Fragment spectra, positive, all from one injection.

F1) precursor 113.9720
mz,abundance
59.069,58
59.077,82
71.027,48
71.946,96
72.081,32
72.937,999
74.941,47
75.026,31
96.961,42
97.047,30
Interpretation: Likely inorganic or metal-containing ion. Estimated probability 0.80. Eluted at 0.2 min.

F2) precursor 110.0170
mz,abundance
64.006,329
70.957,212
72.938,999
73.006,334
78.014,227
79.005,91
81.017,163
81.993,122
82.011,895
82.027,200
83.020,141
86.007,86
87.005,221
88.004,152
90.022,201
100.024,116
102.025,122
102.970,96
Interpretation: Likely inorganic or metal-containing ion. This scan alone may not settle the call. Estimated probability 0.78. Eluted at 0.4 min.

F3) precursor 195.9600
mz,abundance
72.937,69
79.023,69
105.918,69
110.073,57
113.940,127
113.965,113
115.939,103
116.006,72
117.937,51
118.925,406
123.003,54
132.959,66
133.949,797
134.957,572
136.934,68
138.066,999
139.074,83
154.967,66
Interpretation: Likely inorganic or metal-containing ion. Estimated probability 0.80. Eluted at 0.7 min.

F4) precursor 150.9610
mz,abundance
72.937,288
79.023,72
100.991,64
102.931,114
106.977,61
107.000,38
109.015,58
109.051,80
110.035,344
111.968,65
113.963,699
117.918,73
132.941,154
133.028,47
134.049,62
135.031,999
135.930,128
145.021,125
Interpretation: Likely inorganic or metal-containing ion. This scan alone may not settle the call. Estimated probability 0.71. Eluted at 0.7 min.

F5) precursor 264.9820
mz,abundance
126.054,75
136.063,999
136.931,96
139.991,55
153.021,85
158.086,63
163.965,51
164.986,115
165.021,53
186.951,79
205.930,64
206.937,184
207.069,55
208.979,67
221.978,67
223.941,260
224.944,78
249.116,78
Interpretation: Likely inorganic or metal-containing ion. Estimated probability 0.65. Eluted at 1.1 min.

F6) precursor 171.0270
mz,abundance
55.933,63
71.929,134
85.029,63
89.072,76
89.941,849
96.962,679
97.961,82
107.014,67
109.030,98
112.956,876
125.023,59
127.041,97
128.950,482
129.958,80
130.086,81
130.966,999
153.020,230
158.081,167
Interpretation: Likely inorganic or metal-containing ion. Estimated probability 0.80. Eluted at 1.1 min.

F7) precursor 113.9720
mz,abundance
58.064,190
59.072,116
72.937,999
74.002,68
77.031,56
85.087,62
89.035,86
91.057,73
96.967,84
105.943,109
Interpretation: Likely inorganic or metal-containing ion. Estimated probability 0.80. Eluted at 1.7 min.

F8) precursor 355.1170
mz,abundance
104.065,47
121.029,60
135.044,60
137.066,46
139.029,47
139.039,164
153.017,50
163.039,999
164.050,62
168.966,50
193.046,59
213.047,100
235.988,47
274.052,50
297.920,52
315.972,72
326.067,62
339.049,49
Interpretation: Best ion formula, uncertain: C20H19O6+. Estimated probability 0.86. Eluted at 2.0 min.
Annotated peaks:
- 163.039: C9H7O3+
- 153.017: C7H5O4+
- 139.039: C7H7O3+
- 135.044: C8H7O2+
- 121.029: C7H5O2+

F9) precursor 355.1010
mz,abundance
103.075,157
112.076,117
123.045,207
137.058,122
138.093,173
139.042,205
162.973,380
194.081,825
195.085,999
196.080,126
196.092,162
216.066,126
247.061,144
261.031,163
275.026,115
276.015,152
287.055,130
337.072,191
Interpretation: Best ion formula, uncertain: C16H19O9+. This scan alone may not settle the call. Some main peaks are unassigned, so the spectrum may be mixed. Eluted at 2.2 min.

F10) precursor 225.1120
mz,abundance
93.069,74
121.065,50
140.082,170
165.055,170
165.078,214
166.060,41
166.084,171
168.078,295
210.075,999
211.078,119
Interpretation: Best ion formula, uncertain: C12H17O4+. This scan alone may not settle the call. Eluted at 3.1 min.

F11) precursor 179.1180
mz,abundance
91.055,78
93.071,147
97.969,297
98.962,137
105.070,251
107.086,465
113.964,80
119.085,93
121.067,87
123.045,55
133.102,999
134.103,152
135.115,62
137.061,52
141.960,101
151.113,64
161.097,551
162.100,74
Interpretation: Ion formula C10H15N2O+; adduct and structure open. Eluted at 3.3 min.

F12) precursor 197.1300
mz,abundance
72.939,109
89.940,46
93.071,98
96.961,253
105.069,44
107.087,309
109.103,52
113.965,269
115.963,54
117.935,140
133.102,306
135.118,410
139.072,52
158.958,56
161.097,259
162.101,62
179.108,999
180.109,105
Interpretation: Best ion formula, uncertain: C10H17N2O2+. Some main peaks are unassigned, so the spectrum may be mixed. Eluted at 3.3 min.

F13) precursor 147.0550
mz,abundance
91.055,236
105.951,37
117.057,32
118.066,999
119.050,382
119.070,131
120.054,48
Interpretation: Ion formula C8H7N2O+; adduct and structure open. This scan alone may not settle the call. Eluted at 3.3 min.

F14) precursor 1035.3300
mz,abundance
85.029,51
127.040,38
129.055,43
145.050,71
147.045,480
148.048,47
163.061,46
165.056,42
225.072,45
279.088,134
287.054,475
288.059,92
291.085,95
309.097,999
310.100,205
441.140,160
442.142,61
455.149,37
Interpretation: Best ion formula, uncertain: C48H59O25+. Estimated probability 0.65. Eluted at 3.7 min.
Annotated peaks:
- 441.140: C20H25O11+
- 309.097: C15H17O7+
- 291.085: C15H15O6+
- 287.054: C15H11O6+
- 279.088: C14H15O6+
- 165.056: C9H9O3+
- 163.061: C6H11O5+
- 147.045: C9H7O2+
- 145.050: C6H9O4+
- 129.055: C6H9O3+
- 85.029: C4H5O2+

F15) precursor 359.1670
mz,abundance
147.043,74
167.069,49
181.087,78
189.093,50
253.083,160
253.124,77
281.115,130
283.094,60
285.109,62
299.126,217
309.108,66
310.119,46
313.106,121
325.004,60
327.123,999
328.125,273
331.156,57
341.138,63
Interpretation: Likely metal adduct ion. Estimated probability 0.54. Eluted at 3.9 min.

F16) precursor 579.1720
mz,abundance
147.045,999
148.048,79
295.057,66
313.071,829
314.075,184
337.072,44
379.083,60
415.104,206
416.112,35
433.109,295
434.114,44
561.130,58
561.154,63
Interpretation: [M+H]+ of C27H30O14; a weak lead is Vitexin-2''-O-rhamnoside, CC1OC(OC2C(c3c(O)cc(O)c4c(=O)cc(-c5ccc(O)cc5)oc34)OC(CO)C(O)C2O)C(O)C(O)C1O or something close to it. Estimated probability 0.59. Eluted at 4.1 min.
Structure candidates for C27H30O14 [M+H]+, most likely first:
- Vitexin-2''-O-rhamnoside, CC1OC(OC2C(c3c(O)cc(O)c4c(=O)cc(-c5ccc(O)cc5)oc34)OC(CO)C(O)C2O)C(O)C(O)C1O 23%
- other 77%
Annotated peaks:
- 337.072: C19H13O6+
- 313.071: C17H13O6+
- 147.045: C9H7O2+

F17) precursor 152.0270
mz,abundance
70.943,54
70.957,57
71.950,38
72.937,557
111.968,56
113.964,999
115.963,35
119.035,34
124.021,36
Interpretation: Likely inorganic or metal-containing ion. Estimated probability 0.80. Eluted at 4.3 min.

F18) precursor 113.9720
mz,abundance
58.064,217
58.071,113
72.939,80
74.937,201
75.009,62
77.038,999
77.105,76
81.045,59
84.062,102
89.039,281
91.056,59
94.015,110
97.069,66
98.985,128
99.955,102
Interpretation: Likely inorganic or metal-containing ion. This scan alone may not settle the call. Estimated probability 0.78. Eluted at 4.3 min.

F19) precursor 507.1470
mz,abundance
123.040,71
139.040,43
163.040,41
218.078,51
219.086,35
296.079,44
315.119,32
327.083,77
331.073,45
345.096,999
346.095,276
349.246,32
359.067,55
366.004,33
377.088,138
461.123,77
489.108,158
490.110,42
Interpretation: Best ion formula, uncertain: C22H28NaO12+. Estimated probability 0.57. Eluted at 4.4 min.
Annotated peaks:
- 327.083: C16H16NaO6+
- 163.040: C9H7O3+
- 139.040: C7H7O3+

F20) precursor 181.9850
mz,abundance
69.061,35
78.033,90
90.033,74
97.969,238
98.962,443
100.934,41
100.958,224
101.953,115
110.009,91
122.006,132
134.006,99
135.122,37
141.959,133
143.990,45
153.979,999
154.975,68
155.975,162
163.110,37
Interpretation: Likely inorganic or metal-containing ion. Estimated probability 0.80. Eluted at 5.0 min.

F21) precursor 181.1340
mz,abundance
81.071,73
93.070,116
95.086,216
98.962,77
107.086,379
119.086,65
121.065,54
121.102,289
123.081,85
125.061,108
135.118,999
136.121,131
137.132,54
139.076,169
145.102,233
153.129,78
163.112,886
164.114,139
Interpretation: Best ion formula, uncertain: C10H17N2O+. This ion alone may not settle the call. Eluted at 5.2 min.

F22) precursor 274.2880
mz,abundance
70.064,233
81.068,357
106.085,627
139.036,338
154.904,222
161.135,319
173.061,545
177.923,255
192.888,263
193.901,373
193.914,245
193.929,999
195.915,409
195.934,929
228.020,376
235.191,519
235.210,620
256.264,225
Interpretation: Likely inorganic or metal-containing ion. This scan alone may not settle the call. Estimated probability 0.72. Eluted at 5.4 min.

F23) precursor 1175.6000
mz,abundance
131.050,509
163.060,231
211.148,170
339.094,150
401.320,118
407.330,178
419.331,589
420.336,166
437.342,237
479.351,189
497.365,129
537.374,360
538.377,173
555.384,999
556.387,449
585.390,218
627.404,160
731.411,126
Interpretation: C61H91O22+; most likely C61H90O22 as [M+H]+. No structure assigned. Eluted at 6.1 min.

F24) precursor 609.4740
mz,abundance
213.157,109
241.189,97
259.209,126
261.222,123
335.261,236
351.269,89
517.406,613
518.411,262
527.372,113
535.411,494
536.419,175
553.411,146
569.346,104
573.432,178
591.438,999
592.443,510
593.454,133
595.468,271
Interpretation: Likely siloxane background ion. This scan alone may not settle the call. Estimated probability 0.93. Eluted at 7.9 min.

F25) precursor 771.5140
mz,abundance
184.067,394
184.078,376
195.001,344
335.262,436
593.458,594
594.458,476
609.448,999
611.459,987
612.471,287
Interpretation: Best ion formula, uncertain: C40H77NaO10P+. This scan alone may not settle the call. Estimated probability 0.70. Eluted at 8.3 min.

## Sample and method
Organism or sample type: Camellia sinensis
Material: green tea
Dataset: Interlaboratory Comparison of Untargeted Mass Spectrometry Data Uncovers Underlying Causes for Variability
